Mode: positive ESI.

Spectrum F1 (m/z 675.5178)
293.2082: 9
321.2386: 8
355.2840: 4 "C21H39O4+"
383.3148: 4 "C23H43O4+"
419.2700: 5 "C23H40NaO5+"
420.2774: 3
447.3069: 3 "C25H44NaO5+"
587.4687: 6
673.5001: 4
675.5174: 100 "C39H72NaO7+ precursor"
Annotation: Best ion formula, uncertain: C39H72NaO7+. Retention 11.6 min.

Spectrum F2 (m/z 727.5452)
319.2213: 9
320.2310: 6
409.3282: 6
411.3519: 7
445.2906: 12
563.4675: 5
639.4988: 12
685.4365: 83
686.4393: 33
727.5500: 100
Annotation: Best ion formula, uncertain: C43H76NaO7+. Retention 11.9 min.

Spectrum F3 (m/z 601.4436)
135.1158: 5 "C10H15+"
297.2020: 9
299.2168: 5
409.3298: 6
491.4053: 11
513.3892: 11
535.4370: 27 "C33H59O5+ (loss of C2H3NaO)"
601.4447: 100 "C35H62NaO6+ precursor"
Annotation: Best ion formula, uncertain: C35H62NaO6+. Retention 11.4 min.

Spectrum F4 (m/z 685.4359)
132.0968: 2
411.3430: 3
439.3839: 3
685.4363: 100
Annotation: Best ion formula, uncertain: C42H63NaO4P+. Another ion of the same compound would help confirm this. Retention 11.7 min.

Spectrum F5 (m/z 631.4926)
327.2542: 6 "C19H35O4+"
487.3707: 5 "C31H51O4+ (loss of C8H16O2)"
493.4251: 7 "C31H57O4+ (loss of C8H10O2)"
494.4265: 5
631.4926: 100 "C39H67O6+ precursor"
Annotation: Best ion formula, uncertain: C39H67O6+. Retention 12.4 min.

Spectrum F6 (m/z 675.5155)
293.2099: 10 "C18H29O3+"
321.2398: 6
323.2588: 3 "C20H35O3+"
383.3137: 5
447.3059: 8 "C25H44NaO5+"
559.4369: 6
587.4592: 6
673.4970: 16
673.6301: 3
675.5179: 100 "C39H72NaO7+ precursor"
Annotation: Best ion formula, uncertain: C39H72NaO7+. Class: Glycerolipids. This scan alone may not settle the call. Retention 11.6 min.

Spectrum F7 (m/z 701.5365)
293.2087: 9
319.2197: 4 "C18H32NaO3+"
409.3295: 3
419.2793: 4 "C25H39O5+"
591.4910: 3
613.4451: 3 "C36H62NaO6+ (loss of C5H12O)"
613.4802: 4
614.4861: 3
699.5155: 10
701.5344: 100 "C41H74NaO7+ precursor"
Annotation: Best ion formula, uncertain: C41H74NaO7+. Class: Glycerolipids. Retention 11.6 min.

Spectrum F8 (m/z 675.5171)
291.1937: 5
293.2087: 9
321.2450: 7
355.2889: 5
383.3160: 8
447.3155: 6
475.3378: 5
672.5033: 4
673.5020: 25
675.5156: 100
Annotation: Best ion formula, uncertain: C39H72NaO7+. This scan alone may not settle the call. Retention 11.5 min.

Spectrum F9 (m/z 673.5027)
265.1732: 6 "C14H26NaO3+"
319.2253: 23
320.2300: 4
321.2400: 4
355.2827: 11
445.2935: 7 "C25H42NaO5+"
535.4319: 12
585.4536: 10
586.4402: 4
673.5014: 100 "C39H70NaO7+ precursor"
Annotation: Best ion formula, uncertain: C39H70NaO7+. Retention 11.3 min.

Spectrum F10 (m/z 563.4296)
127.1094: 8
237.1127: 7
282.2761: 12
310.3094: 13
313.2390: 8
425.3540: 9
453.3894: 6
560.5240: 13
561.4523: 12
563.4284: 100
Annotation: Ion formula C32H60NaO6+; adduct and structure open. This scan alone may not settle the call. Retention 11.5 min.

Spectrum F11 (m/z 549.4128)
127.1112: 6 "C8H15O+"
271.1895: 18 "C15H27O4+"
293.1726: 7
298.3456: 9
305.1385: 6
383.3158: 11 "C23H43O4+ (loss of C8H15NaO2)"
439.3786: 21 "C27H51O4+ (loss of C4H7NaO2)"
440.3810: 6
461.3554: 8
549.4127: 100 "C31H58NaO6+ precursor"
Annotation: Best ion formula, uncertain: C31H58NaO6+. Retention 11.3 min.

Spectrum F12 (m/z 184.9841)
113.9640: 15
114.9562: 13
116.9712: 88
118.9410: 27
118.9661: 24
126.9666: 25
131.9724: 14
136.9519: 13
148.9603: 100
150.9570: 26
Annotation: Likely inorganic or metal-containing ion. Retention 13.3 min.

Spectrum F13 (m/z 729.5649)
293.2069: 7
321.2372: 10
437.3695: 4 "C29H50NaO+"
447.3072: 5
641.5146: 5
642.5200: 5
685.4392: 10
686.4400: 10
727.5441: 8
729.5643: 100 "C43H78NaO7+ precursor"
Annotation: Best ion formula, uncertain: C43H78NaO7+. This scan alone may not settle the call. Retention 12.2 min.

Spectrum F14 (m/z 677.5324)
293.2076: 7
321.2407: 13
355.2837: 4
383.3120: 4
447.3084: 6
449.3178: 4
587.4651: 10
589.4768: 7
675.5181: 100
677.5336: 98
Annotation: Best ion formula, uncertain: C39H74NaO7+. Retention 11.7 min.

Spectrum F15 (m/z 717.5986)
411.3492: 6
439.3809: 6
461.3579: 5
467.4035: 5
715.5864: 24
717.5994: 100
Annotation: Best ion formula, uncertain: C43H82NaO6+. Retention 12.6 min.

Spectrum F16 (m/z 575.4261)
99.0822: 7
271.1905: 13 "C15H27O4+"
293.1662: 9
437.3615: 12
438.3744: 5
439.3812: 9
459.3511: 6
465.3886: 6
573.4970: 8
575.4287: 100 "C33H60NaO6+ precursor"
Annotation: Likely formula C33H60O6 ([M+Na]+, ion C33H60NaO6+). Class: Glycerolipids. This scan alone may not settle the call. Retention 11.3 min.

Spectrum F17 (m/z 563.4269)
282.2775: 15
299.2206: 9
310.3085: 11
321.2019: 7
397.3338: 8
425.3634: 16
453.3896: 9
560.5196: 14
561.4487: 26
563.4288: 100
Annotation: Ion formula C32H60NaO6+; adduct and structure open. This scan alone may not settle the call. Retention 11.4 min.

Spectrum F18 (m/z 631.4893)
137.1304: 5
155.1450: 4
327.2495: 13
349.2343: 10
437.3608: 9
459.3474: 4
493.4260: 16 "C31H57O4+ (loss of C6H11NaO2)"
494.4245: 5
515.4021: 9 "C31H56NaO4+ (loss of C6H12O2)"
631.4908: 100 "C37H68NaO6+ precursor"
Annotation: Best ion formula, uncertain: C37H68NaO6+. Retention 12.4 min.

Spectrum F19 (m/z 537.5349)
281.2948: 13 "C18H37N2+"
282.2781: 100 "C18H36NO+"
283.2814: 18
299.3042: 23 "C18H39N2O+"
300.3067: 4
537.5361: 4 "C34H69N2O2+ precursor"
Annotation: [M+H]+ of C34H68N2O2; a weak lead is N-[2-(hexadecanoylamino)ethyl]hexadecanamide, CCCCCCCCCCCCCCCC(=O)NCCNC(=O)CCCCCCCCCCCCCCC or something close to it. Retention 12.0 min.
Possible structures for C34H68N2O2 [M+H]+ (probability): N-[2-(hexadecanoylamino)ethyl]hexadecanamide, CCCCCCCCCCCCCCCC(=O)NCCNC(=O)CCCCCCCCCCCCCCC 0.68; not listed 0.32

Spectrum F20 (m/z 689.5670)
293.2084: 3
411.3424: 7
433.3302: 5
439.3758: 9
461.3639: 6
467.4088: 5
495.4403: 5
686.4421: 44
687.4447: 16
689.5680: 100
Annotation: Ion formula C41H78NaO6+; adduct and structure open. Retention 11.8 min.

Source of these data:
Source given for the study: food metagenome
Mass spectrometer: maXis
Extract: ethanol-water (19:1)
Material: Parmiggiano Reggiano DOP 30 months
Method: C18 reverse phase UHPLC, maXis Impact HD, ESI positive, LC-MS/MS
Study: GFOP - Food - Italy - Italy plate1
